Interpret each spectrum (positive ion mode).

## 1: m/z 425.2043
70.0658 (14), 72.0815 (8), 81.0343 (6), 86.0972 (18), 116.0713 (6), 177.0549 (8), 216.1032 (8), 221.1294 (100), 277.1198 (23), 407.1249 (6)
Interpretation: Fragments with one fitting formula: 116.0713 C5H10NO2+, 86.0972 C5H12N+, 81.0343 C5H5O+, 72.0815 C4H10N+, 70.0658 C4H8N+. Retention time: 9.4 min.

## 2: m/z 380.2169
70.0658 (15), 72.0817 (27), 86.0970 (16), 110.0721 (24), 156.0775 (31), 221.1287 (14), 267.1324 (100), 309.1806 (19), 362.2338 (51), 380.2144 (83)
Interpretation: Fragments with one fitting formula: 156.0775 C6H10N3O2+, 110.0721 C5H8N3+, 86.0970 C5H12N+, 72.0817 C4H10N+, 70.0658 C4H8N+. Retention time: 9.4 min.

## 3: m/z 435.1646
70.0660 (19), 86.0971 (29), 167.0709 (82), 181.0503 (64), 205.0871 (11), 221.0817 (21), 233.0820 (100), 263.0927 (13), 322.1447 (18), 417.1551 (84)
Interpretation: Neutral losses: H2O to 417.1551. Fragments with one fitting formula: 86.0971 C5H12N+, 70.0660 C4H8N+. Retention time: 9.4 min.

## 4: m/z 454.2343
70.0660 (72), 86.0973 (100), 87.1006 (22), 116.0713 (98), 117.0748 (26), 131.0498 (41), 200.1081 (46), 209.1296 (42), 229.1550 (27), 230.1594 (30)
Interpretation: Fragments with one fitting formula: 116.0713 C5H10NO2+, 86.0973 C5H12N+, 70.0660 C4H8N+. Formula candidates: C25H32N3O5+ (score 0.10, explains 79%). Retention time: 9.4 min.

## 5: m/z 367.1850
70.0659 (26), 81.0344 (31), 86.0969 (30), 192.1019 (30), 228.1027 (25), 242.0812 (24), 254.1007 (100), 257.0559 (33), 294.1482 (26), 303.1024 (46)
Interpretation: Ion C16H28N2NaO6+, likely [M+Na]+ of C16H28N2O6; structure open. Another ion of the same compound would help confirm this. Estimated probability 0.71. Retention time: 9.4 min.
Fragment ions: 294.1482 = C16H22O5+•; 254.1007 = C10H17NNaO5+; 228.1027 = C14H14NO2+; 192.1019 = C11H14NO2+; 86.0969 = C5H12N+; 81.0344 = C5H5O+; 70.0659 = C4H8N+

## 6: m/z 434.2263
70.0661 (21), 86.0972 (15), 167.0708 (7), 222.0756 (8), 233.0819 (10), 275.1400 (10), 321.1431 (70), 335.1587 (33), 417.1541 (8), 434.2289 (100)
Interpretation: Fragments with one fitting formula: 86.0972 C5H12N+, 70.0661 C4H8N+. Retention time: 9.4 min.

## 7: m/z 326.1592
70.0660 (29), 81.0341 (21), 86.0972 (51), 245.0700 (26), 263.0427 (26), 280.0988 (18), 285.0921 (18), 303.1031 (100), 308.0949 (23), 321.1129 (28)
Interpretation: The ion is C16H24NO6+. A better scan would help confirm this. Retention time: 9.4 min.

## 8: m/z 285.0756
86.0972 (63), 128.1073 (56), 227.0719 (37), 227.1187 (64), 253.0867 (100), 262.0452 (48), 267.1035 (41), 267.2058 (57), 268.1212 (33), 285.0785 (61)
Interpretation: Fragments with one fitting formula: 128.1073 C7H14NO+, 86.0972 C5H12N+. Retention time: 9.4 min.

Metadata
Source given for the study: cereal vinegar sediment (food)
Acquired on: Q Exactive HF-X
Preparation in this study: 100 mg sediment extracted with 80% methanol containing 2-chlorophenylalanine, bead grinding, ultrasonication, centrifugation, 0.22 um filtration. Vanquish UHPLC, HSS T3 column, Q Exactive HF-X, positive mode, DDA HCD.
Extract: 80% methanol
Method: positive mode, HSS T3, Q Exactive HF-X
Material: cereal vinegar sediment
Project: LC-MS raw data for cereal vinegar sediments
